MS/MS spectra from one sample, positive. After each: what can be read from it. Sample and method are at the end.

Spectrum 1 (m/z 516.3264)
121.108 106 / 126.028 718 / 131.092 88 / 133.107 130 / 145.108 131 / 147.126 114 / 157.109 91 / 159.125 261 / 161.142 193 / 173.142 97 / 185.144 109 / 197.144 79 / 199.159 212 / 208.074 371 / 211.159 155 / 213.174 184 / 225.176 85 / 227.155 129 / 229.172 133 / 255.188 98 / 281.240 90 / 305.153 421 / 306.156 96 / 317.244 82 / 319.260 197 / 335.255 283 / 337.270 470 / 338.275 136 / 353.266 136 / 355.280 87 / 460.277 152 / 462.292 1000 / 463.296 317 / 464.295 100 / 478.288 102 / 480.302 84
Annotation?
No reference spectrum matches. Formula: undetermined. Neutral losses: 3 H2O to 462.292. Low-mass fragments fit 161.142 C6H17N4O+, 147.126 C5H15N4O+. RT 231 s.

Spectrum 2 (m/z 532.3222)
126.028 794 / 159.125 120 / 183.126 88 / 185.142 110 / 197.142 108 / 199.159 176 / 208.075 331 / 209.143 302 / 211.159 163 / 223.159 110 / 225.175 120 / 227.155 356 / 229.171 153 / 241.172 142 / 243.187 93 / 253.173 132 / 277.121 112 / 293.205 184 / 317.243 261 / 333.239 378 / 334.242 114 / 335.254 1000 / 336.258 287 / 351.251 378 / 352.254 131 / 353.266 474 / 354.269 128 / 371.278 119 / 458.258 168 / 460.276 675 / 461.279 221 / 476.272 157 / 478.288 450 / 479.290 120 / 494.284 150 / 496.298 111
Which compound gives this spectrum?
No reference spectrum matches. Formula: undetermined. Neutral losses: 2 H2O to 496.298, 3 H2O to 478.288. RT 236 s.

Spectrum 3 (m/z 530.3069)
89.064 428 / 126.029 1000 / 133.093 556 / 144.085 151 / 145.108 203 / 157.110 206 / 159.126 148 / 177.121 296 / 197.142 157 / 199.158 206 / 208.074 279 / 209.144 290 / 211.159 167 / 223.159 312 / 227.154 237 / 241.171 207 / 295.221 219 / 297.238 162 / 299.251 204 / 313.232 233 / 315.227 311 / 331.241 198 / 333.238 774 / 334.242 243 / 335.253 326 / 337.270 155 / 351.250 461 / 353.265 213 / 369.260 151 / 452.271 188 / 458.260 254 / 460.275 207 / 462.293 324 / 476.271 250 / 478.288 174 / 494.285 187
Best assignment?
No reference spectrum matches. Formula: undetermined. Neutral losses: 2 H2O to 494.285, 3 H2O to 476.271. RT 238 s.

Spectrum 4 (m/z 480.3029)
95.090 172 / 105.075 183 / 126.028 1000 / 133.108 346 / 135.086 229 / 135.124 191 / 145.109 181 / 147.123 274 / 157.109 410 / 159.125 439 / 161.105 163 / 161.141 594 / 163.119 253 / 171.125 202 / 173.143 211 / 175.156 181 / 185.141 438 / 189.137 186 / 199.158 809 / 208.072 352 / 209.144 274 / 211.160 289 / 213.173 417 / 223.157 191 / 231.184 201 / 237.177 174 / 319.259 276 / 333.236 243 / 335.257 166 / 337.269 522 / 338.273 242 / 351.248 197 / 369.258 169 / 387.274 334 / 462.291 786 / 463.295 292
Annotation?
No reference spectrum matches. Formula: undetermined. Neutral losses: H2O to 462.291. Low-mass fragments fit 161.141 C6H17N4O+, 147.123 C5H15N4O+. RT 239 s.

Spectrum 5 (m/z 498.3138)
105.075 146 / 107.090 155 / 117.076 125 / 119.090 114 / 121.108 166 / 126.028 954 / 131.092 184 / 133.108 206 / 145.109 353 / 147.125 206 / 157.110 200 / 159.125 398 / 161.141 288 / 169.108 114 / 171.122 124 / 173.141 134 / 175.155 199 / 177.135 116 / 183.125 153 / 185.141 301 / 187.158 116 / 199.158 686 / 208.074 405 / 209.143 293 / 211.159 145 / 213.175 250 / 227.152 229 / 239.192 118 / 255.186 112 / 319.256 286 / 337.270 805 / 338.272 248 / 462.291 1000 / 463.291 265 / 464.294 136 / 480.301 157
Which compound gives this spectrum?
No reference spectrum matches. Formula: undetermined. Neutral losses: H2O to 480.301, 2 H2O to 462.291. Low-mass fragments fit 161.141 C6H17N4O+, 147.125 C5H15N4O+. RT 239 s.

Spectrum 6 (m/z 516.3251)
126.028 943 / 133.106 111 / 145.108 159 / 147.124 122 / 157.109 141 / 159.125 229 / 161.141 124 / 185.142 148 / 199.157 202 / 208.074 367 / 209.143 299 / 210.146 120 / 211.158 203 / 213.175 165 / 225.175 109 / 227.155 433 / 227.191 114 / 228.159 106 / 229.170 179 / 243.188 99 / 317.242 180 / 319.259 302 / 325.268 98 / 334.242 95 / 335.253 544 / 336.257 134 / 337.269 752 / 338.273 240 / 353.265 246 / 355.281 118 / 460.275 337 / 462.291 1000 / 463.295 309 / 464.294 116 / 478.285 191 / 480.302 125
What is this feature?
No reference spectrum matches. Formula: undetermined. Neutral losses: 2 H2O to 480.302, 3 H2O to 462.291. Low-mass fragments fit 161.141 C6H17N4O+, 147.124 C5H15N4O+. RT 240 s.

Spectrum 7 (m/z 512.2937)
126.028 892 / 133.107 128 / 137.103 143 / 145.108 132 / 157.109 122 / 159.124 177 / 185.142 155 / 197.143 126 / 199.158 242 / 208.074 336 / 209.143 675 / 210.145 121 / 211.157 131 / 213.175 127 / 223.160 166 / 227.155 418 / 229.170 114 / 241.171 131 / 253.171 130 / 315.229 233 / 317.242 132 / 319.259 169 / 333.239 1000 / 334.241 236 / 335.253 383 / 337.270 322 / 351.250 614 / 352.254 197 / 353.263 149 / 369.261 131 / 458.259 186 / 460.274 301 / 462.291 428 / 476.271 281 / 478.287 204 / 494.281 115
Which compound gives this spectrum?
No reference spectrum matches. Formula: undetermined. Neutral losses: H2O to 494.281, 2 H2O to 476.271, 3 H2O to 458.259. RT 241 s.

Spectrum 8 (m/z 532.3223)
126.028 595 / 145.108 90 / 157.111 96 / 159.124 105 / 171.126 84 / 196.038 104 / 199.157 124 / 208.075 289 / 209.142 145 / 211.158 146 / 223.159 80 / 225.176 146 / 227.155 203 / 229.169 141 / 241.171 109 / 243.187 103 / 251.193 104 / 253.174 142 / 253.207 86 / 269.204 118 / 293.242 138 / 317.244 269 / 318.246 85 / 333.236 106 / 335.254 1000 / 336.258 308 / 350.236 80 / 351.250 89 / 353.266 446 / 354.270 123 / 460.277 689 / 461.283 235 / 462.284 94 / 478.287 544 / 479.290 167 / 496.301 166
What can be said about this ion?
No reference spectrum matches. Formula: undetermined. Neutral losses: 2 H2O to 496.301, 3 H2O to 478.287. RT 242 s.

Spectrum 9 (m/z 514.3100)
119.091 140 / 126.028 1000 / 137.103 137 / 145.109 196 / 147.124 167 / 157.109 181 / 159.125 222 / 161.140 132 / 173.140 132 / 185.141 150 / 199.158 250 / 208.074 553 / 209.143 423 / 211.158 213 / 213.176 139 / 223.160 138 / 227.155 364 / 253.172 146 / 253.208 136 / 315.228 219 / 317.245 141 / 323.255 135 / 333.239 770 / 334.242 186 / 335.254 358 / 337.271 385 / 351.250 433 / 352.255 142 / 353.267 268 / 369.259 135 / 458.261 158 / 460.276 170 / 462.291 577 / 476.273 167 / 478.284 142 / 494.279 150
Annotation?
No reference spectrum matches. Formula: undetermined. Neutral losses: 3 H2O to 460.276. Low-mass fragments fit 161.140 C6H17N4O+, 147.124 C5H15N4O+. RT 243 s.

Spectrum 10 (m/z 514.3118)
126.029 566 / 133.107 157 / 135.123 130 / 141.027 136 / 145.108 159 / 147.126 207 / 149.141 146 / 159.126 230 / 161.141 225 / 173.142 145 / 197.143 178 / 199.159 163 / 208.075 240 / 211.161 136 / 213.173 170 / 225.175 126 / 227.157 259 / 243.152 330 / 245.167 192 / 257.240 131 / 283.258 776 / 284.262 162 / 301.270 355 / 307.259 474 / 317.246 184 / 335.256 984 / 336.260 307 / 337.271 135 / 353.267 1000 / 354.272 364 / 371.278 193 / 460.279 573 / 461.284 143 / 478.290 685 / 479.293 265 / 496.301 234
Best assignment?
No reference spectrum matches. Formula: undetermined. Neutral losses: H2O to 496.301, 2 H2O to 478.290, 3 H2O to 460.279. Low-mass fragments fit 161.141 C6H17N4O+, 149.141 C5H17N4O+, 147.126 C5H15N4O+. RT 247 s.

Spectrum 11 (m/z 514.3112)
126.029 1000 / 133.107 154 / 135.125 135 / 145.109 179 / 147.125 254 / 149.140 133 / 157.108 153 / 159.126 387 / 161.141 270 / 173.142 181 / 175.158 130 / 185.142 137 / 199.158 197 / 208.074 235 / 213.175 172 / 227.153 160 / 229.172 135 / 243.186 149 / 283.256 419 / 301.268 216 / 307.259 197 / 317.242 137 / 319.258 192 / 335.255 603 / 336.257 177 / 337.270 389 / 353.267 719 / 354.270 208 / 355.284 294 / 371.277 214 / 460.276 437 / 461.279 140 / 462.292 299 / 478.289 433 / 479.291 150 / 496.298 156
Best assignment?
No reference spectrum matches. Formula: undetermined. Neutral losses: H2O to 496.298, 2 H2O to 478.289, 3 H2O to 460.276. Low-mass fragments fit 161.141 C6H17N4O+, 149.140 C5H17N4O+, 147.125 C5H15N4O+. RT 248 s.

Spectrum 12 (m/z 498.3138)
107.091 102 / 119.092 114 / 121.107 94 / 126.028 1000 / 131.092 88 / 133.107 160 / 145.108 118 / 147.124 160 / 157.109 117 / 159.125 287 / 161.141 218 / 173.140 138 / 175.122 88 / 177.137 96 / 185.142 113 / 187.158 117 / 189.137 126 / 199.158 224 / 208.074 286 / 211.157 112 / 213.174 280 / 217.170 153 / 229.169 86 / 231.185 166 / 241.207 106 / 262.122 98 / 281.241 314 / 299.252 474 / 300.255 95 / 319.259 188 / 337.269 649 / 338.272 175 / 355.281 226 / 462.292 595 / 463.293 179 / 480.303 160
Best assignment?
Best ion formula, uncertain: C27H45O8+. What was isolated is the M+1 isotope of that ion. RT 250 s.

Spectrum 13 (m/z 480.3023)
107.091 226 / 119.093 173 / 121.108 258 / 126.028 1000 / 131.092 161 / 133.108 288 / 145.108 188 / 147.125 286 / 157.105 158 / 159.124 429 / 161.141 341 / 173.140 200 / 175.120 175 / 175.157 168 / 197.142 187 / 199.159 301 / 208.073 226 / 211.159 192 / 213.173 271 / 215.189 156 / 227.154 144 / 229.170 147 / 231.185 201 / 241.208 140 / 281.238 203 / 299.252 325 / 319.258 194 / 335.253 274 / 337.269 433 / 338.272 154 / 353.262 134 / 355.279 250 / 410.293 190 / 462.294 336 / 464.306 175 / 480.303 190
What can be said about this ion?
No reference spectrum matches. Formula: undetermined. Neutral losses: H2O to 462.294. Low-mass fragments fit 161.141 C6H17N4O+, 147.125 C5H15N4O+. RT 250 s.

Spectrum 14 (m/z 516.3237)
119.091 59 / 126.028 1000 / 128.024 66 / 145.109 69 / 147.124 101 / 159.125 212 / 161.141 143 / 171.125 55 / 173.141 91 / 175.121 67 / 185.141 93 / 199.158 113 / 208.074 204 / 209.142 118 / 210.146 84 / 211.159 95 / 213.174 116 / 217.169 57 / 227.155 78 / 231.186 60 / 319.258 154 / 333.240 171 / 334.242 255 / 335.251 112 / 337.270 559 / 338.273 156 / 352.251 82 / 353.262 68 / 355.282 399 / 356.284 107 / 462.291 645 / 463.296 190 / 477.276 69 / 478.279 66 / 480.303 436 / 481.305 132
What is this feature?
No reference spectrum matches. Formula: undetermined. Neutral losses: 2 H2O to 480.303, 3 H2O to 462.291. Low-mass fragments fit 161.141 C6H17N4O+, 147.124 C5H15N4O+. RT 250 s.

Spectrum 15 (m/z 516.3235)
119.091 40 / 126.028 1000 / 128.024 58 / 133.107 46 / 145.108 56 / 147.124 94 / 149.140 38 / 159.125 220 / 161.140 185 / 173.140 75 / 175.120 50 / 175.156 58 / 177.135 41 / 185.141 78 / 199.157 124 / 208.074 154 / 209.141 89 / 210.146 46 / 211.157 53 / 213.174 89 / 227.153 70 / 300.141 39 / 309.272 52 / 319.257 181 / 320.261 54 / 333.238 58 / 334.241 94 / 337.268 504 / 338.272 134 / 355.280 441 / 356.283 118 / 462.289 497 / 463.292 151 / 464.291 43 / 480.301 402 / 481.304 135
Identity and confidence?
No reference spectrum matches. Formula: undetermined. Neutral losses: 2 H2O to 480.301, 3 H2O to 462.289. Low-mass fragments fit 161.140 C6H17N4O+, 147.124 C5H15N4O+. RT 251 s.

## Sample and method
Species: Homo sapiens
MS platform: maXis
Preparation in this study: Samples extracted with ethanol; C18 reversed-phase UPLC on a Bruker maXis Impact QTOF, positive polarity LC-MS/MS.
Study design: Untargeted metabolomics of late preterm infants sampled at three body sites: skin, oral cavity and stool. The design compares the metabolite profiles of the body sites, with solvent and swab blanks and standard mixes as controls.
Method: C18 RP-UPLC maXis Impact positive mode
Material: feces
Clinical group: healthy late preterm infant
Tags: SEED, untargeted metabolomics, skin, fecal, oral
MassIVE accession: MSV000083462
